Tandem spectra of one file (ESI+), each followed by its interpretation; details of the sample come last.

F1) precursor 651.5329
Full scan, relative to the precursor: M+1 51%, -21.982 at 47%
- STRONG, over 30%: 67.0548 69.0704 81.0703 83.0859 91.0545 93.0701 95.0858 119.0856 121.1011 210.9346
Assigned ions: 95.0858 C7H11+, 81.0703 C6H9+. Ion formula probably C43H71O4+. RT 20.3 min. Collision energy 30.

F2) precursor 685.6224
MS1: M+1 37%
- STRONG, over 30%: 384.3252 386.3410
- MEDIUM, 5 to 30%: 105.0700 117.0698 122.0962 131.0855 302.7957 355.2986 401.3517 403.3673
Fragment formulas: 131.0855 C10H11+, 122.0962 C8H12N+, 117.0698 C9H9+, 105.0700 C8H9+. Ion formula probably C44H81N2O3+. RT 20.3 min. Collision energy 30.

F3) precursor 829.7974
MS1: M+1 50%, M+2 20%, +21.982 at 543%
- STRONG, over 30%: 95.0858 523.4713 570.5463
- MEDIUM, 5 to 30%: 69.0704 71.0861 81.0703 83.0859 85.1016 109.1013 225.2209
Unassigned. RT 20.3 min. Collision energy 30.

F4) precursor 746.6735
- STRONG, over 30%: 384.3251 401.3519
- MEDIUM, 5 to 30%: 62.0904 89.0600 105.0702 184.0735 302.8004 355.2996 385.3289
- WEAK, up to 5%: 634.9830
No annotation. RT 20.3 min. Collision energy 30.

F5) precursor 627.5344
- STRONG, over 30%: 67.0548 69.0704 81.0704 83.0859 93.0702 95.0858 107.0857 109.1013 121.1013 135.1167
Main product ions: 121.1013 C9H13+, 109.1013 C8H13+, 95.0858 C7H11+, 83.0859 C6H11+, 81.0704 C6H9+, 67.0548 C5H7+. Ion C41H71O4+, likely [M+H-H2O]+ of C41H72O5; structure open. Likely class: Glycerolipids. RT 20.3 min. Collision energy 30.

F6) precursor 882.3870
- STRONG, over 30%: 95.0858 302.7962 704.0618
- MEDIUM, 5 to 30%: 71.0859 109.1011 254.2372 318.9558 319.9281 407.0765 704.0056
No confident match or formula. RT 20.4 min. Collision energy 30.

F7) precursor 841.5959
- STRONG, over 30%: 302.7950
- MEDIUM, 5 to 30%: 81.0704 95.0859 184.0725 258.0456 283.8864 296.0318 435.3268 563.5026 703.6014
No annotation. RT 20.4 min. Collision energy 30.

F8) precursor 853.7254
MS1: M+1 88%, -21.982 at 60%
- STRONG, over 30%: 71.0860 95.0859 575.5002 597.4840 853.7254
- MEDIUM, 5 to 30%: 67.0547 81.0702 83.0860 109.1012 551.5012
Peaks explained: 551.5012 C33H68NaO4+, 109.1012 C8H13+, 95.0859 C7H11+, 71.0860 C5H11+. Ion formula probably C53H98NaO6+. Likely class: Glycerolipids. RT 20.4 min. Collision energy 30.

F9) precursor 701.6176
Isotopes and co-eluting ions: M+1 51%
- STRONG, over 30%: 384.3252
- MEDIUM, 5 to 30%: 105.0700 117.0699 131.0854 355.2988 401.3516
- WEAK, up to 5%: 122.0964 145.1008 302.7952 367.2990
Main product ions: 131.0854 C10H11+, 117.0699 C9H9+, 105.0700 C8H9+. Ion formula probably C44H81N2O4+. Likely class: Fatty Acyls. RT 20.4 min. Collision energy 30.
Possible structures for C44H80N2O4 [M+H]+ (probability): CCCCCCC(O)CCCCCCCCCCC(=O)NCc1cccc(CNC(=O)CCCCCCCCCCC(O)CCCCCC)c1, p=51%; not listed, p=49%

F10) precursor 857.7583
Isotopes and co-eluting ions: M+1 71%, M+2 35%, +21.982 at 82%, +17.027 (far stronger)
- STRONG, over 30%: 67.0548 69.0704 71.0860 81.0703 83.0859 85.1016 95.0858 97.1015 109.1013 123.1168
Main product ions: 109.1013 C8H13+, 95.0858 C7H11+, 83.0859 C6H11+, 81.0703 C6H9+. Ion C55H101O6+, likely [M+H]+ of C55H100O6; structure open. RT 20.4 min. Collision energy 30.

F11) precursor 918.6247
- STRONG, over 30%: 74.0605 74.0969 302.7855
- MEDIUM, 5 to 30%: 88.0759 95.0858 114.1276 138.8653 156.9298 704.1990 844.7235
No confident match or formula. RT 20.4 min. Collision energy 30.

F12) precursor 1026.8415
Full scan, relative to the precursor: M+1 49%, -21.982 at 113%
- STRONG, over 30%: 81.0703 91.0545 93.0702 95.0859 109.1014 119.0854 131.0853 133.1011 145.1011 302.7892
Unknown. RT 20.4 min. Collision energy 30.

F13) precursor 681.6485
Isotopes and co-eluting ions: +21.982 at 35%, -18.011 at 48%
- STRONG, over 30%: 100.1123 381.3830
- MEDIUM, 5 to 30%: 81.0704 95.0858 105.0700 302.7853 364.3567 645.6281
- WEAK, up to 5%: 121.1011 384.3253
Peaks explained: 100.1123 C6H14N+, 95.0858 C7H11+. The ion is C42H85N2O4+. RT 20.4 min. Collision energy 30.

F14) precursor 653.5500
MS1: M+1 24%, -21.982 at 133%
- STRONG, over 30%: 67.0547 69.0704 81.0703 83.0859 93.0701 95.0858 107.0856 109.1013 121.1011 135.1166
Fragments: 121.1011 C9H13+, 95.0858 C7H11+, 83.0859 C6H11+, 81.0703 C6H9+, 69.0704 C5H9+, 67.0547 C5H7+. Ion C43H73O4+, likely [M+H-H2O]+ of C43H74O5; structure open. Likely class: Glycerolipids. RT 20.5 min. Collision energy 30.

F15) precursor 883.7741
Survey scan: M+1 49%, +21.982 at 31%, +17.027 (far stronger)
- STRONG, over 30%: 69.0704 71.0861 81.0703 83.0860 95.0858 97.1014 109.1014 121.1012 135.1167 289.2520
Assigned ions: 109.1014 C8H13+, 97.1014 C7H13+, 95.0858 C7H11+, 83.0860 C6H11+, 81.0703 C6H9+, 71.0861 C5H11+. The ion is C57H103O6+. Likely class: Glycerolipids. RT 20.5 min. Collision energy 30.

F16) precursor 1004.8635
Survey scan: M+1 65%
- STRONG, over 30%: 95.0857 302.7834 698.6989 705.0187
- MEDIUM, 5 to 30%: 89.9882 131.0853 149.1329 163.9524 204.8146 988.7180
Peaks explained: 131.0853 C10H11+, 95.0857 C7H11+. Ion formula probably C65H114NO6+. Some main peaks are unassigned, so the spectrum may be mixed. RT 20.5 min. Collision energy 30.

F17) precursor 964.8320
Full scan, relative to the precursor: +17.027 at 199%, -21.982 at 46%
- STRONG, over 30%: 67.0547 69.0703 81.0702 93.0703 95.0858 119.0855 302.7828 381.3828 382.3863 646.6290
Peaks explained: 646.6290 C46H80N+, 95.0858 C7H11+, 81.0702 C6H9+. Ion formula probably C62H110NO6+. Likely class: Glycerolipids. RT 20.5 min. Collision energy 30.

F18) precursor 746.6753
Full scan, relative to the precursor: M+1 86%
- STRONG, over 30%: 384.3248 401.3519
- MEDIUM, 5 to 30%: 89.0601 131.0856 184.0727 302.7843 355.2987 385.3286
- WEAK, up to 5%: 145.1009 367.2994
No confident match or formula. RT 20.5 min. Collision energy 30.

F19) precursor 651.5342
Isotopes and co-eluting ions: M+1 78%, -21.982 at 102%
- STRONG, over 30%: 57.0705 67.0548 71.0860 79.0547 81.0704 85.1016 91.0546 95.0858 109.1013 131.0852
Assigned ions: 95.0858 C7H11+, 91.0546 C7H7+, 81.0704 C6H9+, 71.0860 C5H11+, 67.0548 C5H7+, 57.0705 C4H9+. Ion formula probably C43H71O4+. RT 20.5 min. Collision energy 30.

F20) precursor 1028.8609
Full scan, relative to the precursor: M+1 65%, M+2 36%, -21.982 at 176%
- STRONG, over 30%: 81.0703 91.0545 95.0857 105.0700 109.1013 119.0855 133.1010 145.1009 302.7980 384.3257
Fragment formulas: 119.0855 C9H11+, 109.1013 C8H13+, 105.0700 C8H9+, 95.0857 C7H11+, 91.0545 C7H7+, 81.0703 C6H9+. The ion is C67H114NO6+. RT 20.5 min. Collision energy 30.

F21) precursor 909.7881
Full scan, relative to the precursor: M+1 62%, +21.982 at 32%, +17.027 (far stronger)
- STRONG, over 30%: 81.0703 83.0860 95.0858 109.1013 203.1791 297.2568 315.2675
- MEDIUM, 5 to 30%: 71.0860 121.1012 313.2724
Fragment formulas: 203.1791 C15H23+, 121.1012 C9H13+, 109.1013 C8H13+, 95.0858 C7H11+, 83.0860 C6H11+, 81.0703 C6H9+. Ion formula probably C59H105O6+. RT 20.6 min. Collision energy 30.

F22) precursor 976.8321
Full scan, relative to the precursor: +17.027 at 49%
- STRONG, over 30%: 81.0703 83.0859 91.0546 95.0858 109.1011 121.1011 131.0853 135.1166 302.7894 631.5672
Peaks explained: 631.5672 C41H75O4+, 131.0853 C10H11+, 121.1011 C9H13+, 95.0858 C7H11+, 83.0859 C6H11+, 81.0703 C6H9+. The ion is C63H110NO6+. Likely class: Glycerolipids. RT 20.6 min. Collision energy 30.

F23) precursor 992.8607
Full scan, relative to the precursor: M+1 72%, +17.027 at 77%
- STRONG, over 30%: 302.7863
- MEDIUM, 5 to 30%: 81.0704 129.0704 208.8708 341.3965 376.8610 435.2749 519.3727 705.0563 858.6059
No annotation. RT 20.6 min. Collision energy 30.

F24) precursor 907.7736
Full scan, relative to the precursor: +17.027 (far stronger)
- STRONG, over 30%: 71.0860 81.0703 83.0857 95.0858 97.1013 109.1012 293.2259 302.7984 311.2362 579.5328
Main product ions: 97.1013 C7H13+, 95.0858 C7H11+, 71.0860 C5H11+. The ion is C59H103O6+. Likely class: Glycerolipids. RT 20.6 min. Collision energy 30.

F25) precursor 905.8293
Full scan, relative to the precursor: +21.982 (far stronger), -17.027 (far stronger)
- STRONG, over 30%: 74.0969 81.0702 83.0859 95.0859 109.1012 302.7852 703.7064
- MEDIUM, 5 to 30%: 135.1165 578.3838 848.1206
Ion formula probably C56H109N2O6+. Another ion of the same compound would help confirm this. RT 20.6 min. Collision energy 30.

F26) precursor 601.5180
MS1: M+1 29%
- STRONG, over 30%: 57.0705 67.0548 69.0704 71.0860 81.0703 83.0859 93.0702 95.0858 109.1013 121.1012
Assigned ions: 109.1013 C8H13+, 95.0858 C7H11+, 83.0859 C6H11+, 81.0703 C6H9+. Ion formula probably C39H69O4+. RT 20.6 min. Collision energy 30.

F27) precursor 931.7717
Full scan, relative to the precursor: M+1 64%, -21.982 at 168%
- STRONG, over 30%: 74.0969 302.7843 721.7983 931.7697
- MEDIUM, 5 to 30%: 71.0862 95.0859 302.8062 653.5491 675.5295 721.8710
The ion is C59H104NaO6+. Another ion of the same compound would help confirm this. Some main peaks are unassigned, so the spectrum may be mixed. RT 20.6 min. Collision energy 30.

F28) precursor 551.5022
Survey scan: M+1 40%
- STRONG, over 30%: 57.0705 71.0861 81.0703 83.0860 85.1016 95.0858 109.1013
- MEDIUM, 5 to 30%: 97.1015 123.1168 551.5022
Fragment formulas: 95.0858 C7H11+, 71.0861 C5H11+, 57.0705 C4H9+. Ion formula probably C35H67O4+. RT 20.6 min. Collision energy 30.

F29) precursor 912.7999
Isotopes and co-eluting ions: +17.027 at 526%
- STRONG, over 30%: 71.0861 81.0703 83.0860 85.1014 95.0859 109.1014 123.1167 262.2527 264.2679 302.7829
Peaks explained: 95.0859 C7H11+, 81.0703 C6H9+, 71.0861 C5H11+. The ion is C58H106NO6+. RT 20.6 min. Collision energy 30.

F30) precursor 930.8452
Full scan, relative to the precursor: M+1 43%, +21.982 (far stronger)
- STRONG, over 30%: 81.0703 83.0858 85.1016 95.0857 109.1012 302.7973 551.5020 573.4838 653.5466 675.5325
Ion formula probably C59H112NO6+. This scan alone may not settle the call. RT 20.6 min. Collision energy 30.

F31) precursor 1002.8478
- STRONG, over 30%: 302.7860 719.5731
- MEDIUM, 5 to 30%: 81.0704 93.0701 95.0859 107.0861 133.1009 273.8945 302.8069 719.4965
Assigned ions: 133.1009 C10H13+, 95.0859 C7H11+, 81.0704 C6H9+. Ion formula probably C65H112NO6+. Some main peaks are unassigned, so the spectrum may be mixed. RT 20.6 min. Collision energy 30.

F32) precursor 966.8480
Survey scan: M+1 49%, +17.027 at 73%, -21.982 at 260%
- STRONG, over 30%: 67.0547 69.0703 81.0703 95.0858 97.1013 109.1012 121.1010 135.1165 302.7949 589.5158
Fragment formulas: 109.1012 C8H13+, 95.0858 C7H11+, 81.0703 C6H9+. Ion formula probably C62H112NO6+. RT 20.7 min. Collision energy 30.

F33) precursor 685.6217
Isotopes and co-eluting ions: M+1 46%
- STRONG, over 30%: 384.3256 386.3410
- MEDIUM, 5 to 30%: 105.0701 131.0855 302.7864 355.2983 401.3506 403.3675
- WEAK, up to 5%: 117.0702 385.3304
Main product ions: 131.0855 C10H11+, 117.0702 C9H9+, 105.0701 C8H9+. Ion formula probably C44H81N2O3+. RT 20.7 min. Collision energy 30.

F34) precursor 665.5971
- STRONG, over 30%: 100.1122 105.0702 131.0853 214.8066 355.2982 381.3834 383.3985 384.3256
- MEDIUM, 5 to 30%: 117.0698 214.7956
No annotation. RT 20.7 min. Collision energy 30.

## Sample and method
MS platform: Thermo Q Exactive HF-X Orbitrap
Study design: Hep3B liver cells expressing wild type or I148M mutant PNPLA3 were grown with or without oleic acid to study effects on the cellular lipidome. The design crosses genotype with oleic acid supplementation, with three biological replicates and technical injections each.
Sample metadata: method: data-dependent MS2, positive mode; run type: pooled QC; material: Hep3B Cells; chromatography: Reversed phase; Thermo Accucore C30 (150 x 2.1mm,2.6um)
Study: Hep3B PNPLA3 wild type and PNPLA3(I148M) lipidomics
